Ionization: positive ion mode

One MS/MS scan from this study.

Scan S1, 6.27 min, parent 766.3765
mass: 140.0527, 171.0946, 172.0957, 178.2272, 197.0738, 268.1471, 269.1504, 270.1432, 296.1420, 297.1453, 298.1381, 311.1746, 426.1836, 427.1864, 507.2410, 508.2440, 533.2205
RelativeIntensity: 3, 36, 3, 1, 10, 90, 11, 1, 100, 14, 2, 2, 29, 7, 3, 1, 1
ann: -, C8H15N2S+, -, -, C9H13N2OS+, C13H22N3OS+, -, -, -, -, -, -, -, -, -, -, -
Result: Best ion formula, uncertain: C39H56N7O5S2+. Likely class: Carboxylic acids and derivatives. (p = 0.79).
Chance of each structure for C39H52N6O5S2 [M+NH4]+: CCOC(CC(Cc1ccccc1)NC(=O)C(NC(=O)N(C)Cc1csc(C(C)C)n1)C(C)C)C(Cc1ccccc1)NC(=O)OCc1cncs1: 16% | COC(CC(Cc1ccccc1)NC(=O)C(NC(=O)N(C)Cc1csc(C(C)C)n1)C(C)C)C(Cc1ccccc1)N(C)C(=O)OCc1cncs1: 8% | other: 76%
